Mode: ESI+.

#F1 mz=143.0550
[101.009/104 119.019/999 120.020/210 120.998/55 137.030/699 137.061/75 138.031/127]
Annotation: Reads as magnesium adduct ion (MgC5H11O3+). Confidence 0.75. Observed at 79 s.

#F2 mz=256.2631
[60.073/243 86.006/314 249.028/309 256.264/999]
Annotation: Ion formula probably C16H34NO+. Observed at 76 s.

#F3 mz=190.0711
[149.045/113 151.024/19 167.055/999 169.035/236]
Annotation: Likely siloxane background ion. Confidence 0.95. Observed at 72 s.

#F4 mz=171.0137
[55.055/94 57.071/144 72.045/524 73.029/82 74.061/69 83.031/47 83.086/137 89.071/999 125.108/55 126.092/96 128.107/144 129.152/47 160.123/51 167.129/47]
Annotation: Unknown. Observed at 74 s.

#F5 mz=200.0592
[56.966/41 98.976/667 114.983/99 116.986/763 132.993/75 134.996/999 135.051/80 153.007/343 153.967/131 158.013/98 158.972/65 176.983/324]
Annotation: Reads as calcium adduct ion (CaC8H13N2Na+). Confidence 0.68. Observed at 86 s.

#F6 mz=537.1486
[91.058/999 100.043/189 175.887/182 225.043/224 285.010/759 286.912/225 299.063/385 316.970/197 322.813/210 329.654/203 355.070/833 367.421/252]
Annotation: Likely siloxane background ion. Confidence 0.95. Observed at 74 s.

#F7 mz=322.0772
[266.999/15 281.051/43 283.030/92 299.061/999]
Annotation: Likely siloxane background ion. Confidence 0.95. Observed at 73 s.

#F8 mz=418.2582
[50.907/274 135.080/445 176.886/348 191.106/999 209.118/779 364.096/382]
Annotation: Ion formula probably C24H36NO5+. Confidence 0.81. Observed at 80 s.
Fragment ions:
  209.118 C12H17O3+
  191.106 C12H15O2+
  135.080 C9H11O+
Structure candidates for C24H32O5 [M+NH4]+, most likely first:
  0.14 CC(C)OCC(O)COc1ccc(C(C)(C)c2ccc(OCC3CO3)cc2)cc1 (in silico)
  0.86 none of these

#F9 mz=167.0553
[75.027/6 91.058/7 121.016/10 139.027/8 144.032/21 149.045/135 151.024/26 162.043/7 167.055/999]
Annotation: Tentatively Xylonic acid, O=C(O)C(O)C(O)C(O)CO (C5H10O6, [M+H]+). Confidence 0.70. Observed at 71 s.
Fragment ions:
  167.055 C5H11O6+ precursor
  151.024 C4H7O6+ (CH4 lost)
  149.045 C5H9O5+ (H2O lost)
Structure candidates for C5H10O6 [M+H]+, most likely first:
  0.70 Xylonic acid, O=C(O)C(O)C(O)C(O)CO
  0.30 none of these

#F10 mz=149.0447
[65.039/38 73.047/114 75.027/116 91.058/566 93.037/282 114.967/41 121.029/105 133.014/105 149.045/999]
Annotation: Ion formula C5H9O5+; adduct and structure open. Another ion of the same compound would help confirm this. Observed at 71 s.

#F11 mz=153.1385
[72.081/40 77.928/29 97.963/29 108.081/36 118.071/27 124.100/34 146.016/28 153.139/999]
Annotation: Ion formula probably C9H17N2+. The spectrum may be mixed. Observed at 77 s.

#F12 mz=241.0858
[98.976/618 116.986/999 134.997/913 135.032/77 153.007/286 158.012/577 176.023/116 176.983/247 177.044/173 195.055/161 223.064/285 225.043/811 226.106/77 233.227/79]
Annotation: Reads as calcium adduct ion (CaC9H17N2O3+). Confidence 0.76. The spectrum may be mixed. Observed at 76 s.

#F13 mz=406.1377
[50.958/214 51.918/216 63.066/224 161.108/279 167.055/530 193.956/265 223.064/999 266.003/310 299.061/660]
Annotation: Likely siloxane background ion. This scan alone may not settle the call. Confidence 0.93. Observed at 72 s.

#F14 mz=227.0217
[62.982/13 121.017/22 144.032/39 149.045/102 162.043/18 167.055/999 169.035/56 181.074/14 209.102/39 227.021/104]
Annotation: Likely siloxane background ion. Confidence 0.95. Observed at 72 s.

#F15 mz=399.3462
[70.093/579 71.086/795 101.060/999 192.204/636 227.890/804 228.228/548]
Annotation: Ion formula probably C24H47O4+. Observed at 77 s.

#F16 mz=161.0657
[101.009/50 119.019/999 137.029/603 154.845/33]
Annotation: Reads as magnesium adduct ion (MgC5H13O4+). Confidence 0.81. Observed at 79 s.

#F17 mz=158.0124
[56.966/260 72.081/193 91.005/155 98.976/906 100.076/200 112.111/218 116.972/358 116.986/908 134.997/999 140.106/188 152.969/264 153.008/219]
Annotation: Likely inorganic or metal-containing ion. Confidence 0.80. The spectrum may be mixed. Observed at 79 s.

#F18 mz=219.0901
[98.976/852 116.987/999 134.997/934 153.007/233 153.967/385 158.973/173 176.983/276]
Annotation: Reads as calcium adduct ion (CaC8H19O4+). Confidence 0.91. Observed at 77 s.

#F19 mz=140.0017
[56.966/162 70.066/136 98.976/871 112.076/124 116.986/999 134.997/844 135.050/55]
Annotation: Likely inorganic or metal-containing ion. Confidence 0.80. Observed at 75 s.

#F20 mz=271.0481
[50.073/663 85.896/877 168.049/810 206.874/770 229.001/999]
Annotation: Ion formula probably C11H12ClN2O4+. Another ion of the same compound would help confirm this. Much of the strong signal is not assigned to this ion. Observed at 85 s.

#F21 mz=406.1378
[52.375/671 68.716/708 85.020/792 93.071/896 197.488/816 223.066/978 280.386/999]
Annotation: Likely siloxane background ion. This scan alone may not settle the call. Confidence 0.93. Observed at 81 s.

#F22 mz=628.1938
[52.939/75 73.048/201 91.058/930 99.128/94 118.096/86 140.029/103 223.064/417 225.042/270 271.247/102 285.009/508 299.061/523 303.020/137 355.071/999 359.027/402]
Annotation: Likely siloxane background ion. Confidence 0.95. Observed at 82 s.

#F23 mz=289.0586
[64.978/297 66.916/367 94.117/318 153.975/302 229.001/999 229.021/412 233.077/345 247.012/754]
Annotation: Ion formula probably C11H14ClN2O5+. This scan alone may not settle the call. Confidence 0.79. Observed at 74 s.
Fragment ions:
  247.012 C8H8ClN2O5+ (C3H6 lost)
  229.001 C8H6ClN2O4+ (C3H8O lost)
  64.978 CH2ClO+

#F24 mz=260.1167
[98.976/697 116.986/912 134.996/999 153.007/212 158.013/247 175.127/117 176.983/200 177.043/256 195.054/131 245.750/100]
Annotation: Reads as calcium adduct ion (CaC10H22NO4+). Confidence 0.93. Observed at 86 s.

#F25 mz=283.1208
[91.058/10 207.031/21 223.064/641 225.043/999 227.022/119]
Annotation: Likely siloxane background ion. Confidence 0.95. Observed at 76 s.

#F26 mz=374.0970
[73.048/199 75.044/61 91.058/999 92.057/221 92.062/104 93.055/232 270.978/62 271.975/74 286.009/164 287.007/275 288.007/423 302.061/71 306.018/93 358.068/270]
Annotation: Candidate ion formulas, none certain: C15H18F2N3O4S+, score 0.68. Top candidate: [M+H]+ of C15H17F2N3O4S. Assuming C15H18F2N3O4S+: peaks explained: 358.068 C14H14F2N3O4S+, 302.061 C11H13FN3O4S+, 286.009 C10H6F2N3O3S+, 93.055 C3H9O3+, 91.058 C4H11S+, 75.044 C3H7O2+. Observed at 73 s.

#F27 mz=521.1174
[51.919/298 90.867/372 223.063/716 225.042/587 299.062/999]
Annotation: Likely siloxane background ion. This scan alone may not settle the call. Confidence 0.93. Observed at 87 s.

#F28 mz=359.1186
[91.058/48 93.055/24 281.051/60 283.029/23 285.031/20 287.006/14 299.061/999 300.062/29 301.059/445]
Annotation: Likely siloxane background ion. Confidence 0.95. Observed at 72 s.

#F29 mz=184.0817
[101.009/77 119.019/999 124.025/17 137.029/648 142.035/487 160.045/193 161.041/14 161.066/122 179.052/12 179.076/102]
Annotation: Reads as magnesium adduct ion (MgC7H14NO3+). Confidence 0.67. Observed at 72 s.

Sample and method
Organism or sample type: Homo sapiens
MS platform: Thermo Scientific Q Exactive Orbitrap
Sample: time: 1 month after transplantation; method: lipidomics positive mode; treatment: intracerebroventricular transplantation of allogeneic neural stem cells; material: cerebrospinal fluid; clinical group: secondary progressive multiple sclerosis; time group: FU1
Project: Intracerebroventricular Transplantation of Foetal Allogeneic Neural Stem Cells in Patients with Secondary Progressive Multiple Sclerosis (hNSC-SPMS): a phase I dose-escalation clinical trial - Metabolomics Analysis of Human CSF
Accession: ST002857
